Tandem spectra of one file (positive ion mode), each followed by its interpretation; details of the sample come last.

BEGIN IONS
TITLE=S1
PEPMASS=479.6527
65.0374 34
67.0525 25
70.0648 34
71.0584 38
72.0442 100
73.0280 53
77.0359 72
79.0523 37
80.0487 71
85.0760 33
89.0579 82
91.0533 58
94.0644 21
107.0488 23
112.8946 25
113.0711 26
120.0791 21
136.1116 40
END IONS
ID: Fragments with one fitting formula: 113.0711 C5H9N2O+, 107.0488 C7H7O+, 85.0760 C4H9N2+, 73.0280 C3H5O2+, 72.0442 C3H6NO+, 70.0648 C4H8N+. Retention time: 129 s.

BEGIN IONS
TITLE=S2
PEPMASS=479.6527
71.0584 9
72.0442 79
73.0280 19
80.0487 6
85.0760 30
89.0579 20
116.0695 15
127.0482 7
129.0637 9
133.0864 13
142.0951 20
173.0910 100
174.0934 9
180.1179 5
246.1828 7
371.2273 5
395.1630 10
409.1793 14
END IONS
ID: Fragments with one fitting formula: 133.0864 C6H13O3+, 85.0760 C4H9N2+, 73.0280 C3H5O2+, 72.0442 C3H6NO+. Retention time: 130 s.

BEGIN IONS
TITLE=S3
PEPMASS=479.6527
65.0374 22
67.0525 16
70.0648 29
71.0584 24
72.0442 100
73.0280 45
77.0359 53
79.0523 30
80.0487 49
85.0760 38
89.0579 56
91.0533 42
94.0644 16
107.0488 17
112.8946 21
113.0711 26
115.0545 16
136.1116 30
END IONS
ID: Fragments with one fitting formula: 115.0545 C9H7+, 113.0711 C5H9N2O+, 107.0488 C7H7O+, 85.0760 C4H9N2+, 73.0280 C3H5O2+, 72.0442 C3H6NO+, 70.0648 C4H8N+. Retention time: 130 s.

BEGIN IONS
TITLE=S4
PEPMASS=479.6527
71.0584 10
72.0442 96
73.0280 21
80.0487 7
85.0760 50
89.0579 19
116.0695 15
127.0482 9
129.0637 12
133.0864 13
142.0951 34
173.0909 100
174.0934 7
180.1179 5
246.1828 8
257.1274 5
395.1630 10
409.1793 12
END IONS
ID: Fragments with one fitting formula: 133.0864 C6H13O3+, 85.0760 C4H9N2+, 73.0280 C3H5O2+, 72.0442 C3H6NO+. Retention time: 130 s.

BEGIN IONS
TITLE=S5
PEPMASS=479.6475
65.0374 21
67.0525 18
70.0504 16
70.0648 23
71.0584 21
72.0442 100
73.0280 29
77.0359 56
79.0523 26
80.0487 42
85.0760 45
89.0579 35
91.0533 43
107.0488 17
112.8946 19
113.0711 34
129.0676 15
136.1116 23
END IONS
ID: Fragments with one fitting formula: 113.0711 C5H9N2O+, 107.0488 C7H7O+, 85.0760 C4H9N2+, 73.0280 C3H5O2+, 72.0442 C3H6NO+, 70.0648 C4H8N+. Retention time: 130 s.

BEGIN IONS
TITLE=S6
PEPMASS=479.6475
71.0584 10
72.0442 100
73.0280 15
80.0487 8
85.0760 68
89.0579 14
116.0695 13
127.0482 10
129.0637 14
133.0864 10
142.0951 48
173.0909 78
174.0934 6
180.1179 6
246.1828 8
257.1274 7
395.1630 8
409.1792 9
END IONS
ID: Fragments with one fitting formula: 133.0864 C6H13O3+, 85.0760 C4H9N2+, 73.0280 C3H5O2+, 72.0442 C3H6NO+. Retention time: 131 s.

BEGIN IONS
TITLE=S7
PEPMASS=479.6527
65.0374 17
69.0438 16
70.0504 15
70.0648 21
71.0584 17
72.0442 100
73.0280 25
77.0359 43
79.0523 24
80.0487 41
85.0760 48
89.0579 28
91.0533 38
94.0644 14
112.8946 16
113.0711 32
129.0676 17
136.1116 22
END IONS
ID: Fragments with one fitting formula: 113.0711 C5H9N2O+, 85.0760 C4H9N2+, 73.0280 C3H5O2+, 72.0442 C3H6NO+, 70.0648 C4H8N+. Retention time: 131 s.

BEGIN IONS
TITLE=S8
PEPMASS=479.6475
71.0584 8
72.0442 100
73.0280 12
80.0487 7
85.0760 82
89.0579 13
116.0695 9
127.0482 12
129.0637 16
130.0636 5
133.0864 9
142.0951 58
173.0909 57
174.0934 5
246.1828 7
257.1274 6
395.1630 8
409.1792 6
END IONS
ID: Fragments with one fitting formula: 133.0864 C6H13O3+, 85.0760 C4H9N2+, 73.0280 C3H5O2+, 72.0442 C3H6NO+. Retention time: 131 s.

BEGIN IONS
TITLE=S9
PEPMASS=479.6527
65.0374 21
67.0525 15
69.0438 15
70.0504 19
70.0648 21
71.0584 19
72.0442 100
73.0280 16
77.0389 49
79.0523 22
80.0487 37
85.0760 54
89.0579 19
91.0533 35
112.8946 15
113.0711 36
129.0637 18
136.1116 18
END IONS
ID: Fragments with one fitting formula: 113.0711 C5H9N2O+, 85.0760 C4H9N2+, 77.0389 C6H5+, 73.0280 C3H5O2+, 72.0442 C3H6NO+, 70.0648 C4H8N+. Retention time: 132 s.

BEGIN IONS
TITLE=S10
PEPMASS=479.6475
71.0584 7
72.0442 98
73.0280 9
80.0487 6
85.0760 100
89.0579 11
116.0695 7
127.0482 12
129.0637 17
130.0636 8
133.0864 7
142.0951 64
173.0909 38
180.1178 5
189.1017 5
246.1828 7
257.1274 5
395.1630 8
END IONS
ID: Fragments with one fitting formula: 133.0864 C6H13O3+, 85.0760 C4H9N2+, 73.0280 C3H5O2+, 72.0442 C3H6NO+. Retention time: 132 s.

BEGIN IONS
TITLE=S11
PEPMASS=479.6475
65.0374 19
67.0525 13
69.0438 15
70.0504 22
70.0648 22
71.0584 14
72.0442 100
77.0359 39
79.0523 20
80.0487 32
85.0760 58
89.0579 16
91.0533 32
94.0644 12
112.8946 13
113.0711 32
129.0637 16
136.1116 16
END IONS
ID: Fragments with one fitting formula: 113.0711 C5H9N2O+, 85.0760 C4H9N2+, 72.0442 C3H6NO+, 70.0648 C4H8N+. Retention time: 132 s.

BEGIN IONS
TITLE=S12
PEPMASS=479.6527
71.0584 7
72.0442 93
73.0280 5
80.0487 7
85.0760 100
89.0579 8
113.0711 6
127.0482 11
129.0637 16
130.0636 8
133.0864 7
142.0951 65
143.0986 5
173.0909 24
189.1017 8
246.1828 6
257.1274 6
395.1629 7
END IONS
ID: Fragments with one fitting formula: 133.0864 C6H13O3+, 113.0711 C5H9N2O+, 85.0760 C4H9N2+, 72.0442 C3H6NO+. Retention time: 132 s.

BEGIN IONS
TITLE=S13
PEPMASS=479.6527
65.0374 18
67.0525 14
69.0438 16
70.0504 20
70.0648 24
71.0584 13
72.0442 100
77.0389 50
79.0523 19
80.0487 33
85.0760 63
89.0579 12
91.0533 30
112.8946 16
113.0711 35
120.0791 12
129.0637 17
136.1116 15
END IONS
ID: Fragments with one fitting formula: 113.0711 C5H9N2O+, 85.0760 C4H9N2+, 77.0389 C6H5+, 72.0442 C3H6NO+, 70.0648 C4H8N+. Retention time: 133 s.

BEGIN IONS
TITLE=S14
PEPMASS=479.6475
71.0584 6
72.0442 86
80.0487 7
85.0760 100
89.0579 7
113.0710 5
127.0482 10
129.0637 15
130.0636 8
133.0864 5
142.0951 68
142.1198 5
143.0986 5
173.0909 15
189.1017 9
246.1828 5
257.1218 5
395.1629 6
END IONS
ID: Fragments with one fitting formula: 133.0864 C6H13O3+, 113.0710 C5H9N2O+, 85.0760 C4H9N2+, 72.0442 C3H6NO+. Retention time: 133 s.

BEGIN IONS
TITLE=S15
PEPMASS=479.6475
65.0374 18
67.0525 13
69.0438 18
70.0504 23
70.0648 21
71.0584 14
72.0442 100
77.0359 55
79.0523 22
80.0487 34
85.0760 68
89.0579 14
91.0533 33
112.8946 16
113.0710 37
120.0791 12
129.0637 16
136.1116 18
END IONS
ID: Fragments with one fitting formula: 113.0710 C5H9N2O+, 85.0760 C4H9N2+, 72.0442 C3H6NO+, 70.0648 C4H8N+. Retention time: 133 s.

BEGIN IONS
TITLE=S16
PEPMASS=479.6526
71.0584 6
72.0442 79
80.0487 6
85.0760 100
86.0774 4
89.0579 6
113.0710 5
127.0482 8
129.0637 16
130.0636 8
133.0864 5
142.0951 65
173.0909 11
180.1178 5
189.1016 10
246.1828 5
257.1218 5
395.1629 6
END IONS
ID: Fragments with one fitting formula: 113.0710 C5H9N2O+, 85.0760 C4H9N2+, 72.0442 C3H6NO+. Retention time: 133 s.

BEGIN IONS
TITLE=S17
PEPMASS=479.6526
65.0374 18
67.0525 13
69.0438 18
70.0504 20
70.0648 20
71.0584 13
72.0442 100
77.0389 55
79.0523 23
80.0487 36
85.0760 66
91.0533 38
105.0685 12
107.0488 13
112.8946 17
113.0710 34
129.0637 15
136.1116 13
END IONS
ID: Fragments with one fitting formula: 113.0710 C5H9N2O+, 107.0488 C7H7O+, 85.0760 C4H9N2+, 77.0389 C6H5+, 72.0442 C3H6NO+, 70.0648 C4H8N+. Retention time: 134 s.

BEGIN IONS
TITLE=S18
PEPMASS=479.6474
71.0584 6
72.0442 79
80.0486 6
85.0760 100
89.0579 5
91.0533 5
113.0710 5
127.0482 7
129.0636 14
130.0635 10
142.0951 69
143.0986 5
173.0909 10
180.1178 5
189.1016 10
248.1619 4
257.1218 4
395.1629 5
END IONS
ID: Fragments with one fitting formula: 113.0710 C5H9N2O+, 85.0760 C4H9N2+, 72.0442 C3H6NO+. Retention time: 134 s.

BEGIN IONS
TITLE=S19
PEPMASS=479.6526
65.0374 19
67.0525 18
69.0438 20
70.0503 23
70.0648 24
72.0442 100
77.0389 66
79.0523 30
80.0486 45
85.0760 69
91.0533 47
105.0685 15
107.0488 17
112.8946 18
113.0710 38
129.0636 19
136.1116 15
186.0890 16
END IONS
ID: Fragments with one fitting formula: 113.0710 C5H9N2O+, 107.0488 C7H7O+, 85.0760 C4H9N2+, 77.0389 C6H5+, 72.0442 C3H6NO+, 70.0648 C4H8N+. Retention time: 134 s.

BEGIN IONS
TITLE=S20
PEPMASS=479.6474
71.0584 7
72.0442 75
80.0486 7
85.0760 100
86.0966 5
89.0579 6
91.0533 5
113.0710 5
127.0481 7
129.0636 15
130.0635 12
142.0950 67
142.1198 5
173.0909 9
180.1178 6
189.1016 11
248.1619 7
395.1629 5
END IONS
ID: Fragments with one fitting formula: 113.0710 C5H9N2O+, 85.0760 C4H9N2+, 72.0442 C3H6NO+. Retention time: 134 s.

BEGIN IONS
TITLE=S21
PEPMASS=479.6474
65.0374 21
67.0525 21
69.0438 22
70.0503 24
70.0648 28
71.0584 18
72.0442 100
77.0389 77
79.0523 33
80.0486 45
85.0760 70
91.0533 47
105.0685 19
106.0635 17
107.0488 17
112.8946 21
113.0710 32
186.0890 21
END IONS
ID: Fragments with one fitting formula: 113.0710 C5H9N2O+, 107.0488 C7H7O+, 85.0760 C4H9N2+, 77.0389 C6H5+, 72.0442 C3H6NO+, 70.0648 C4H8N+. Retention time: 135 s.

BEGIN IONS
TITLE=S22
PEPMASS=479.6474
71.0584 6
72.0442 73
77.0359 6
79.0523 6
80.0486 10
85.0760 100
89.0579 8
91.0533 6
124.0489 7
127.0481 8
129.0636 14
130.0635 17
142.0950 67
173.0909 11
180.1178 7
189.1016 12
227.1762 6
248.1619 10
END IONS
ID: Fragments with one fitting formula: 85.0760 C4H9N2+, 72.0442 C3H6NO+. Retention time: 135 s.

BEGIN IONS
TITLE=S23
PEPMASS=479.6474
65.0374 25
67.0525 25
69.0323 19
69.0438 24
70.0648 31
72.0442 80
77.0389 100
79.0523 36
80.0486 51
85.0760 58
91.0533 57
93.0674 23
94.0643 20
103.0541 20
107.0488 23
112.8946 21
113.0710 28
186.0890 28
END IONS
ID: Fragments with one fitting formula: 113.0710 C5H9N2O+, 107.0488 C7H7O+, 103.0541 C8H7+, 85.0760 C4H9N2+, 77.0389 C6H5+, 72.0442 C3H6NO+, 70.0648 C4H8N+. Retention time: 135 s.

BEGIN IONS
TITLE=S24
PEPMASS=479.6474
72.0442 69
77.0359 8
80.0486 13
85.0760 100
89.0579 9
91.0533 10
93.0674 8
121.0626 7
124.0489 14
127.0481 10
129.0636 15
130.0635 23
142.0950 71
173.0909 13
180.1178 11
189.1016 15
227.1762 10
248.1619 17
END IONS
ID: Fragments with one fitting formula: 85.0760 C4H9N2+, 72.0442 C3H6NO+. Retention time: 136 s.

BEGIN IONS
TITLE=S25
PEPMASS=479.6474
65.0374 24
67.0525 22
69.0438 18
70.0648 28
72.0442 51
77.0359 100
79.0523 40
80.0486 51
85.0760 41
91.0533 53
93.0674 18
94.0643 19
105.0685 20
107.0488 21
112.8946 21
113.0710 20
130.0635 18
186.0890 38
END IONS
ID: Fragments with one fitting formula: 113.0710 C5H9N2O+, 107.0488 C7H7O+, 85.0760 C4H9N2+, 72.0442 C3H6NO+, 70.0648 C4H8N+. Retention time: 136 s.

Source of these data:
Species named by the depositors: Water
Material: river water passive sampler extract
Method: in-house method, reversed-phase LC-HRMS
Keywords: Network
